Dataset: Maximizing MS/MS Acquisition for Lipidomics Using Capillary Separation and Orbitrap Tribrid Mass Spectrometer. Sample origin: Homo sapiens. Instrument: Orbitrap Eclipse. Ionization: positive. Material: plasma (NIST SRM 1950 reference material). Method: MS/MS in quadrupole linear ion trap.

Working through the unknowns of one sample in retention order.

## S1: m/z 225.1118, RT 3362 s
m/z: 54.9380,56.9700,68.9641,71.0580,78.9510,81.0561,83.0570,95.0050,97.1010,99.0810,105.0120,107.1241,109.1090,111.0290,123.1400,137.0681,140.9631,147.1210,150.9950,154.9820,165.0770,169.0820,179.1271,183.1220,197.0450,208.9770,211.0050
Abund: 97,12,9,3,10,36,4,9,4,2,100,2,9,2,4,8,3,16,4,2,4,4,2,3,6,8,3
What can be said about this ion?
Composition C12H17O4+; not identified further. A better scan would help confirm this.

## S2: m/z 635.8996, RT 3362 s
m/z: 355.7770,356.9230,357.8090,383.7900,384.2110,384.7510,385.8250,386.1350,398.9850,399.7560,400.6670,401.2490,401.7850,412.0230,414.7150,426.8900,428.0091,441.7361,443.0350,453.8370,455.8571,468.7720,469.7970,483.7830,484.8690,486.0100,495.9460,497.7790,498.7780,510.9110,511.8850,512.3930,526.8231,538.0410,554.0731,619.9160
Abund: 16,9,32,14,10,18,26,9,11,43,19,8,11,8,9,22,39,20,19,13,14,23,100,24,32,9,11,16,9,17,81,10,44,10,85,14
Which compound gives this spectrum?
Likely inorganic or metal-containing ion.

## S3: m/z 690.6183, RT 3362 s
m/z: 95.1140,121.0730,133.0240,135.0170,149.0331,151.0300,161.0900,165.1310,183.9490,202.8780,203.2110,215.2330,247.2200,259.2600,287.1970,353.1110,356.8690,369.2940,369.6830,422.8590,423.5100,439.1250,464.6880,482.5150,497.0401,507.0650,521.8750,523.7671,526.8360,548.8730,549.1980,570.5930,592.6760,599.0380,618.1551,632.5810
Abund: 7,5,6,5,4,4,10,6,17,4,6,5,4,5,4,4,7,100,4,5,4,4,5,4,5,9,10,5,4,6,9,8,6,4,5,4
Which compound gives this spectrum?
Tentative composition C47H80NO2+. Much of the strong signal is not assigned to this ion.

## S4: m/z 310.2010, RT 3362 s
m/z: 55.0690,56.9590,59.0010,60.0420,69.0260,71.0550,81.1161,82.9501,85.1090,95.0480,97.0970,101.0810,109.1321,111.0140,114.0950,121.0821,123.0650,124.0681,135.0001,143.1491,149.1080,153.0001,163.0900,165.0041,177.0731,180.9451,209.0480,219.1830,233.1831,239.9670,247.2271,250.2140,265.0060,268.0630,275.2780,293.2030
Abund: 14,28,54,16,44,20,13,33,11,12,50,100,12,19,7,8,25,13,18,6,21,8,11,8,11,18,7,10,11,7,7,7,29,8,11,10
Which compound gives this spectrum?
Tentative composition C17H28NO4+. Much of the strong signal is not assigned to this ion.

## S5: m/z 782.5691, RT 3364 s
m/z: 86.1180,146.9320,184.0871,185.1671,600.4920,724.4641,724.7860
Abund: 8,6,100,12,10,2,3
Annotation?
Probably PC 34:1, C42H82NO8P, as [M+Na]+. Another ion of the same compound would help confirm this.
Peak assignments: 184.0871 C13H12O+•

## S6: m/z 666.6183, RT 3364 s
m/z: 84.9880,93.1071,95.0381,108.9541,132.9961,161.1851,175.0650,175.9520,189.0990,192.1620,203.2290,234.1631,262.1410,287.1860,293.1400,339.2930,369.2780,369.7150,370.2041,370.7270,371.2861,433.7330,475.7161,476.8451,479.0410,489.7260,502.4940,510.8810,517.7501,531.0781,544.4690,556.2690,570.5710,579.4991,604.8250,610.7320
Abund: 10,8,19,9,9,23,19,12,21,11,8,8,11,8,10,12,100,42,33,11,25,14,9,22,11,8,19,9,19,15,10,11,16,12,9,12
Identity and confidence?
Composition C45H80NO2+; not identified further. A better scan would help confirm this. Much of the strong signal is not assigned to this ion.

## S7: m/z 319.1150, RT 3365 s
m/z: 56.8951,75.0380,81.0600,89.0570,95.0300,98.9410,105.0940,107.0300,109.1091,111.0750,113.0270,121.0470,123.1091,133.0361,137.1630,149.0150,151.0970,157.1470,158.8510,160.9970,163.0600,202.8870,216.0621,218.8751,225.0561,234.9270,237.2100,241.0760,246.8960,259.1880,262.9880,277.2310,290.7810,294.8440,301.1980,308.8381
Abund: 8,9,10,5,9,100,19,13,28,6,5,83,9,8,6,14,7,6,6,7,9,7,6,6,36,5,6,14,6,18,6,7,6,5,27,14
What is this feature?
Unknown.

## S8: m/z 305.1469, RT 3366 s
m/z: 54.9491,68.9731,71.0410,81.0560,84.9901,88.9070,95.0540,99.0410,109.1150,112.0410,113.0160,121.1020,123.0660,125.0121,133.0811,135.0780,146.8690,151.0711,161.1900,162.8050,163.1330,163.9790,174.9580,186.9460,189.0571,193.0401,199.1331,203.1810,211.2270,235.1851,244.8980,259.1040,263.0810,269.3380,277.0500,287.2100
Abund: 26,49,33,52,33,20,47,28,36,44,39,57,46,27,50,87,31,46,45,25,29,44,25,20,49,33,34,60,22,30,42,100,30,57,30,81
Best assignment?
Tentative composition C14H22N2NaO4+. Another ion of the same compound would help confirm this.

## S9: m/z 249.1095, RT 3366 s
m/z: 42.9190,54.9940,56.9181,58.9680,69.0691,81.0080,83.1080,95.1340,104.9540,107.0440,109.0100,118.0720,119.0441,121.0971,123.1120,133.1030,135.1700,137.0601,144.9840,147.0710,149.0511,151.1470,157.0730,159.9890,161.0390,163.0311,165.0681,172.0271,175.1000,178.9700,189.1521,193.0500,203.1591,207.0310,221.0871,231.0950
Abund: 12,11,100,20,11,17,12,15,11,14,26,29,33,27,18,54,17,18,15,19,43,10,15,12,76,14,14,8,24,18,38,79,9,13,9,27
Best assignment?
Tentative composition C12H18NaO4+. Another ion of the same compound would help confirm this. Much of the strong signal is not assigned to this ion.

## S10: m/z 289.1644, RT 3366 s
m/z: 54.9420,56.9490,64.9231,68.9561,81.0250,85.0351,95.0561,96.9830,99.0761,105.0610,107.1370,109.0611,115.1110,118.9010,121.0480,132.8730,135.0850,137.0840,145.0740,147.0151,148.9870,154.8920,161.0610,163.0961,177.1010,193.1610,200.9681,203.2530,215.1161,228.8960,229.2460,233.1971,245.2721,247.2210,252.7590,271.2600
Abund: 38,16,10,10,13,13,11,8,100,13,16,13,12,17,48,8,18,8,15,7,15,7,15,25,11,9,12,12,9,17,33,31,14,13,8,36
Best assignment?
No annotation.

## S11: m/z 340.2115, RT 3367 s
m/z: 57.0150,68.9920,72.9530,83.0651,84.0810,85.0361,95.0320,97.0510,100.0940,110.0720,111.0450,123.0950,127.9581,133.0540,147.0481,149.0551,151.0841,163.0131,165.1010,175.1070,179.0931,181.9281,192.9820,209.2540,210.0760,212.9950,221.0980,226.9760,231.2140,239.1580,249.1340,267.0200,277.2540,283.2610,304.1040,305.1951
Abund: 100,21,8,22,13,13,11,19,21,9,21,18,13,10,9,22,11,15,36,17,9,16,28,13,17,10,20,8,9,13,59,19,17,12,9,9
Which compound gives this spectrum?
Tentative composition C18H30NO5+. A better scan would help confirm this.

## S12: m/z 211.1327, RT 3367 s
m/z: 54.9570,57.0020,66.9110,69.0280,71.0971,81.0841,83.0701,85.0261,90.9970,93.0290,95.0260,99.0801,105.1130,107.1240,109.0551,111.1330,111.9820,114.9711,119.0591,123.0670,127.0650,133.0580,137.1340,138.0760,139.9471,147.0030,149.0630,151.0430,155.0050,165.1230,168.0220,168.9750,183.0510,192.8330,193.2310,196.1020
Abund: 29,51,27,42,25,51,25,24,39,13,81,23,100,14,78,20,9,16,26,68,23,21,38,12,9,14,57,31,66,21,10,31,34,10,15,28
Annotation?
Not annotated.

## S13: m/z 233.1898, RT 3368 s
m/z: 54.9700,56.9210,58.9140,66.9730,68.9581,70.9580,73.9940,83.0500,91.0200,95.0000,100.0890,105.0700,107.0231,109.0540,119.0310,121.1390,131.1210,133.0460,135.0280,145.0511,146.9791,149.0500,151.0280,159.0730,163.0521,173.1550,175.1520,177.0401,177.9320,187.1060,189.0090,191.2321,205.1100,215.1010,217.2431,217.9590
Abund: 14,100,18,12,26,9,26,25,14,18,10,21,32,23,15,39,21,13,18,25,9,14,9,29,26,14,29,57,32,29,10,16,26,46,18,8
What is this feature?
Not annotated.

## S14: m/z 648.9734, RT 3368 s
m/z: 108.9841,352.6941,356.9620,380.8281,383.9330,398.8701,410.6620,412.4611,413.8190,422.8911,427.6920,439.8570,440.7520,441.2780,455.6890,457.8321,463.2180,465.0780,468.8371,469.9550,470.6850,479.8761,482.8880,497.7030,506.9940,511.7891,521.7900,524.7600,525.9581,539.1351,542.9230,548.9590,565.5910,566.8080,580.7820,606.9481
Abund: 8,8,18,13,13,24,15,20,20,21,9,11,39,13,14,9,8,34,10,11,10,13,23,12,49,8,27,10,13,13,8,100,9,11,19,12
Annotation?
Likely inorganic or metal-containing ion.

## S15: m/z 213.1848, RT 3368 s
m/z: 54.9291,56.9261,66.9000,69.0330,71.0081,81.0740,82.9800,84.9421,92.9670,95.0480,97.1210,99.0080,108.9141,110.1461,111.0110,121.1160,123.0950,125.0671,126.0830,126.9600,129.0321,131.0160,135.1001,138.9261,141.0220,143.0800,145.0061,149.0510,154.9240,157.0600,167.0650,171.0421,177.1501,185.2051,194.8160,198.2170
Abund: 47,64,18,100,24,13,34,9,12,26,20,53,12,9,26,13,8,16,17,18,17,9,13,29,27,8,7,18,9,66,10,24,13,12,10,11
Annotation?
Tentative composition C13H25O2+. Much of the strong signal is not assigned to this ion.
